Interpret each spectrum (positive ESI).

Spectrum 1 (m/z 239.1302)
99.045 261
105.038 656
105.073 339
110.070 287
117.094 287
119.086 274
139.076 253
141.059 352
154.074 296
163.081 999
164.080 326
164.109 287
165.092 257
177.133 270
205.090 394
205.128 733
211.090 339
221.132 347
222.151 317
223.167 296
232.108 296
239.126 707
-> Not annotated. Retention 2.5 min.

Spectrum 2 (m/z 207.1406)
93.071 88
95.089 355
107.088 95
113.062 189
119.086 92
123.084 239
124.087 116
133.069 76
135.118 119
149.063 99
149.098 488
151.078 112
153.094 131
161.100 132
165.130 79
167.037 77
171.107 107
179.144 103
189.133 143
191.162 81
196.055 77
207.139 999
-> Ion formula probably C13H19O2+. Retention 2.4 min.

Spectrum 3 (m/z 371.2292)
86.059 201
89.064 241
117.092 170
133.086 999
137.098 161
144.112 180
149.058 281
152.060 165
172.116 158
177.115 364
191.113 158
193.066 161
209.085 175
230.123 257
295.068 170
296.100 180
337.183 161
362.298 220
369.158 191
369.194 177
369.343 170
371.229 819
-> Ion formula probably C16H35O9+. A better scan would help confirm this. Some main peaks are unassigned, so the spectrum may be mixed. Retention 2.4 min.

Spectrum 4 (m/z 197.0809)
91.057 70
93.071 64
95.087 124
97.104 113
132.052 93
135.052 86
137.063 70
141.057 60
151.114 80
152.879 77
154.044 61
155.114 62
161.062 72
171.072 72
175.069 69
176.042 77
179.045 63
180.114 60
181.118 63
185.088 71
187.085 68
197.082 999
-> Ion formula probably C10H13O4+. A better scan would help confirm this. Retention 2.6 min.

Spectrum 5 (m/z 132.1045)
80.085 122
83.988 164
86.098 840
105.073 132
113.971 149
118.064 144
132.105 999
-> Neutral losses: CH2O2 to 86.098. Small ions: 86.098 C5H12N+. Retention 2.4 min.

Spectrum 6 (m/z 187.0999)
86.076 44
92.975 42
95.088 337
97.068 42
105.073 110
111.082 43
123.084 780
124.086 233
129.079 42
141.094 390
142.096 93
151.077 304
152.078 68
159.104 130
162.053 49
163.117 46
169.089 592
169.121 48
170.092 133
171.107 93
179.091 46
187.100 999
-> The ion is C9H15O4+. A better scan would help confirm this. Retention 2.3 min.

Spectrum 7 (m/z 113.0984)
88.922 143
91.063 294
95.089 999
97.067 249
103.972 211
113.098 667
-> Neutral losses: H2O to 95.089. Small ions: 97.067 C6H9O+. Retention 2.6 min.

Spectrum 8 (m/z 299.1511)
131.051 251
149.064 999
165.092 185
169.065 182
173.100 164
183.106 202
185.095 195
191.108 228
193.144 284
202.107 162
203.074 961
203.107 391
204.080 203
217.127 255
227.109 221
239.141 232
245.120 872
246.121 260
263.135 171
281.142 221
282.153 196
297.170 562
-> Neutral losses: H2O to 281.142, 3 H2O to 245.120. Retention 2.5 min.

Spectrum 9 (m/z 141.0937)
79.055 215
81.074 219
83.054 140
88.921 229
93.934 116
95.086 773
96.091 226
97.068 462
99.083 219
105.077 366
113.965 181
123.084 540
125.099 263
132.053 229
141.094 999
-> Neutral losses: H2O to 123.084, C2H2O to 99.083. Retention 2.3 min.

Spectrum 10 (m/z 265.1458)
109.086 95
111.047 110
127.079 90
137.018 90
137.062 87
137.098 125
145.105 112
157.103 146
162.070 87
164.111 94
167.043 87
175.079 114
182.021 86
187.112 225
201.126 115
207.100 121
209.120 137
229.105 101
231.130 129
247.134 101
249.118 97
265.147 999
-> C15H21O4+; most likely C15H20O4 as [M+H]+. No structure assigned. Retention 2.4 min.

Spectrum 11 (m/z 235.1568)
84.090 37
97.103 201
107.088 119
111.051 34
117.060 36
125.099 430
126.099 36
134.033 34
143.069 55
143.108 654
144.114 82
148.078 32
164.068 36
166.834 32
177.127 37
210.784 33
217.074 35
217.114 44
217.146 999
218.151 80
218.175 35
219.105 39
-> Tentatively the lipid MG 8:0;O (C11H22O5, [M+H]+). Estimated probability 0.78. Retention 2.6 min.
Peak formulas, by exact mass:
97.103 C7H13+
107.088 C8H11+
125.099 C8H13O+
143.108 C8H15O2+
217.146 C11H21O4+

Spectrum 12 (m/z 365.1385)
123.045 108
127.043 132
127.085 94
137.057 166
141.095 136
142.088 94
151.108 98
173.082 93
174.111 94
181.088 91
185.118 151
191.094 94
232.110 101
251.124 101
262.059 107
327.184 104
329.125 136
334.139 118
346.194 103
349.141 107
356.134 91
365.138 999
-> Ion formula probably C20H22NaO5+. This ion alone may not settle the call. Retention 2.4 min.

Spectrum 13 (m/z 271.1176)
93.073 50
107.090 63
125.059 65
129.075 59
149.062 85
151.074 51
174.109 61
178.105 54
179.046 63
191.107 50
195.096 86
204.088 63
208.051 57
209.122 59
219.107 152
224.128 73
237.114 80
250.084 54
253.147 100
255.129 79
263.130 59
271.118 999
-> The ion is C11H20NaO6+. This ion alone may not settle the call. Retention 2.6 min.

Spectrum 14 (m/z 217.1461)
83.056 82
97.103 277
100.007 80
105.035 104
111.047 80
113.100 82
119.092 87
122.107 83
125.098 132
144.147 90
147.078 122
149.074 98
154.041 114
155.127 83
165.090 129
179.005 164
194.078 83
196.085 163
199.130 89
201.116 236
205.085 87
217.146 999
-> Small ions: 97.103 C7H13+. Retention 2.6 min.

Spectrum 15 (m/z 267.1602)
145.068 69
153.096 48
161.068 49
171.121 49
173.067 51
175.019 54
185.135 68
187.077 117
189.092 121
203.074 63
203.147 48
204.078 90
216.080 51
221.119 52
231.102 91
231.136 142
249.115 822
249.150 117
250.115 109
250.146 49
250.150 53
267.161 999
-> C15H23O4+; most likely C15H22O4 as [M+H]+. No structure assigned. Retention 2.6 min.

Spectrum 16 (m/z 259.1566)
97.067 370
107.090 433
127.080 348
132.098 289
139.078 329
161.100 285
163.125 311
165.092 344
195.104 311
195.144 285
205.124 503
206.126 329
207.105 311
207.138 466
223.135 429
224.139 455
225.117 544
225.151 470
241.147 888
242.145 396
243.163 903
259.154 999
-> Neutral losses: H2O to 241.147, 2 H2O to 223.135, 3 H2O to 205.124. Tentative formulas, best first: C14H19N4O+, score 0.14. Retention 2.4 min.

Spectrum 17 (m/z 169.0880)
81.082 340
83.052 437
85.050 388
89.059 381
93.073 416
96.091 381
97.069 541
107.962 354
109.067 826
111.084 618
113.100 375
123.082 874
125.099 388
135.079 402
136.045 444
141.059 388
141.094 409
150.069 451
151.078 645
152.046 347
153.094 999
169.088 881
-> Ion formula probably C9H13O3+. Retention 2.4 min.

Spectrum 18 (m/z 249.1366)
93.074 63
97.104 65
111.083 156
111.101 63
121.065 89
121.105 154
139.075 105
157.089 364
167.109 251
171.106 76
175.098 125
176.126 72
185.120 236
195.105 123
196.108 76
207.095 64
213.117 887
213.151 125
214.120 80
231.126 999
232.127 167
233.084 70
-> Tentatively the lipid MG 8:1;O2 (C11H20O6, [M+H]+). Estimated probability 0.51. Retention 2.6 min.
Peak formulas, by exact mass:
97.104 C7H13+
111.083 C7H11O+
121.065 C8H9O+
139.075 C8H11O2+
157.089 C8H13O3+
167.109 C10H15O2+
175.098 C8H15O4+
185.120 C10H17O3+
195.105 C11H15O3+
231.126 C11H19O5+

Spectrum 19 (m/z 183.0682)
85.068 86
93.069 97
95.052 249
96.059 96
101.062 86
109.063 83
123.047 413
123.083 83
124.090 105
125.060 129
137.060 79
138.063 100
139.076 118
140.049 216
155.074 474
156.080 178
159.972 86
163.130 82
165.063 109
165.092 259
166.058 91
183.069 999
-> Ion formula probably C9H11O4+. Retention 2.5 min.

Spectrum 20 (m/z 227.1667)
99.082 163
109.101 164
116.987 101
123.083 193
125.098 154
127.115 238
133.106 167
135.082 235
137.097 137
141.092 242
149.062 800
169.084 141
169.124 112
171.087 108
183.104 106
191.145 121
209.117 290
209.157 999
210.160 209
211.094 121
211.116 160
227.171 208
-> Ion formula probably C13H23O3+. Retention 2.6 min.

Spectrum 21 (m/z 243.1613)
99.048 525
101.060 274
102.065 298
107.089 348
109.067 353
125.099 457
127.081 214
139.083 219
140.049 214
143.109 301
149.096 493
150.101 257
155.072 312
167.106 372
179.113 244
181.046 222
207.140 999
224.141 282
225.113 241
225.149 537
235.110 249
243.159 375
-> Ion formula probably C13H23O4+. Retention 2.4 min.

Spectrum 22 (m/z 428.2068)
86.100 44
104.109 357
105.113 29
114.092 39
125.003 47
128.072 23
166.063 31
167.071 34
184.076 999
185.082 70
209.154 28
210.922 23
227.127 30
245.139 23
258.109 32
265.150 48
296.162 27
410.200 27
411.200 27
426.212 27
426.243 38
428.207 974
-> Likely the lipid LPC 9:1;O2 (C17H34NO9P, [M+H]+). Estimated probability 0.74. Retention 2.6 min.
Peak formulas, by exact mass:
104.109 C5H14NO+
428.207 C17H35NO9P+ (precursor)

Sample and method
Source: Homo sapiens
Instrument: maXis
Preparation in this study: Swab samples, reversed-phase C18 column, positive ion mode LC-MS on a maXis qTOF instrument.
Material: skin swab, chest
Method: C18 column, positive mode, maXis
Data set: Surferbiome Morocco
